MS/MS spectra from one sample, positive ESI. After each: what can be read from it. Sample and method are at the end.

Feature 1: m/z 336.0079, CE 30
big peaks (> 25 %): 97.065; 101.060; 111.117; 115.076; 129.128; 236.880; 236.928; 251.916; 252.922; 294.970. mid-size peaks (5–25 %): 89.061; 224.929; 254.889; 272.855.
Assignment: Likely metal adduct ion. Confidence 0.54. The spectrum may be mixed. tR 464 s.

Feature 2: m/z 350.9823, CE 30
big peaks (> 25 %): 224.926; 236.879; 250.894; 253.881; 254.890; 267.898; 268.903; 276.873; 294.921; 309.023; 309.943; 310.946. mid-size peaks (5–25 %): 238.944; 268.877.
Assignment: Likely inorganic or metal-containing ion. Confidence 0.80. tR 437 s.

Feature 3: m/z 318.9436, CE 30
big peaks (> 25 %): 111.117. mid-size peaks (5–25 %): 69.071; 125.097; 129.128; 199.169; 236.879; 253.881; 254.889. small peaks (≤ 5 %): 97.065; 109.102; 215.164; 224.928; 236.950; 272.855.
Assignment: No confident match or formula. The spectrum may be mixed. tR 414 s.

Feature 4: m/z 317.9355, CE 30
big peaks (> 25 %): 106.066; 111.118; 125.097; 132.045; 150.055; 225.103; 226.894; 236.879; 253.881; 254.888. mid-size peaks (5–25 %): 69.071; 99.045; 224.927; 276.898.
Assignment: Unknown. The spectrum may be mixed. tR 460 s.

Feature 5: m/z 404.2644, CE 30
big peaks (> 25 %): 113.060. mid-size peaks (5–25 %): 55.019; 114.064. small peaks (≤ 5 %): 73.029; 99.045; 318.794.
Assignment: Ion formula probably C20H38NO7+. Confidence 0.54. tR 454 s.

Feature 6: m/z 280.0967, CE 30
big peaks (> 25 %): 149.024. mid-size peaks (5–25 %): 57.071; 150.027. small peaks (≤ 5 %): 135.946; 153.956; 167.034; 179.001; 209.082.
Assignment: Tentative formulas, best first: C17H14NO3+, score 0.63. The first would be C17H13NO3 as [M+H]+. The spectrum may be mixed. tR 460 s.

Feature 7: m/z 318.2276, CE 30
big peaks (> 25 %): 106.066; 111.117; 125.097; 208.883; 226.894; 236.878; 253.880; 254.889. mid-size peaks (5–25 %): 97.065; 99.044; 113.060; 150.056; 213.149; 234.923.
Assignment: Main product ions: 213.149 C12H21O3+, 125.097 C8H13O+, 111.117 C8H15+. Composition C16H32NO5+; not identified further. Some main peaks are unassigned, so the spectrum may be mixed. The spectrum may be mixed. tR 427 s.

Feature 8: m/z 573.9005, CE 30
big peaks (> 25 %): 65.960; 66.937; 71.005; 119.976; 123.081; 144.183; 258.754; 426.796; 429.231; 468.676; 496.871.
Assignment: Likely inorganic or metal-containing ion. Confidence 0.65. tR 436 s.

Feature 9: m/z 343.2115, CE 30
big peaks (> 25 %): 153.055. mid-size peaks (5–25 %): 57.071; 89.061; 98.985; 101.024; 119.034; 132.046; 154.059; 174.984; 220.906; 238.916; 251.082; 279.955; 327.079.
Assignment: Ion formula probably C18H31O6+. The call may need more than this one scan. Some main peaks are unassigned, so the spectrum may be mixed. The spectrum may be mixed. tR 424 s.

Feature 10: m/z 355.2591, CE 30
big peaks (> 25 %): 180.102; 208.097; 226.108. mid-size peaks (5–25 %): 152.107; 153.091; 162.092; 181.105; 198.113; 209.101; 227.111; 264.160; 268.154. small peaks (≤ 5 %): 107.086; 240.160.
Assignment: C19H35N2O4+; most likely C19H31NO4 as [M+NH4]+. No structure assigned. Confidence 0.88. tR 444 s.

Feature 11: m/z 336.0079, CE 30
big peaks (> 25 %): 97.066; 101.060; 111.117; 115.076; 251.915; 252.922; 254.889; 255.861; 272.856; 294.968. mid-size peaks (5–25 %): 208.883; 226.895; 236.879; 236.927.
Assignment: Likely metal adduct ion. Confidence 0.54. The spectrum may be mixed. tR 442 s.

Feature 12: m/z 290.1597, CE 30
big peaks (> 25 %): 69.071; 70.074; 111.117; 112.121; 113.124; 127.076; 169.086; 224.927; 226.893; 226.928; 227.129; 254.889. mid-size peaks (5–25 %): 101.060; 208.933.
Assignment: Ion formula probably C13H24NO6+. Confidence 0.64. tR 464 s.

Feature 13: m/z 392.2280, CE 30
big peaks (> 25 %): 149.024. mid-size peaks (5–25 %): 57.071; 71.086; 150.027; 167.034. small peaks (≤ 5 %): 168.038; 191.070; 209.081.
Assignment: Ion formula probably C18H34NO8+. The call may need more than this one scan. Confidence 0.73. The spectrum may be mixed. tR 458 s.

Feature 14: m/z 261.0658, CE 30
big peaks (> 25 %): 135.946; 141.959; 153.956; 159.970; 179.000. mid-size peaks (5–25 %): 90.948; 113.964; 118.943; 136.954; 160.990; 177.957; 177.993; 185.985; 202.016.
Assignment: Probably not a sample metabolite as such: iron adduct ion, FeC9H19NO4+. Confidence 0.83. tR 446 s.

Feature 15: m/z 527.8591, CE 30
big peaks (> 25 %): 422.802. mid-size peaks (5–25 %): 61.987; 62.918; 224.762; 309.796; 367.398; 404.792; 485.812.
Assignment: Likely inorganic or metal-containing ion. Confidence 0.65. tR 418 s.

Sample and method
Source given for the study: Reticulitermes speratus
Instrument: Q Exactive
Run details: isolate: QF_MT552; organism: Reticulitermes speratus; tissue: Queen food
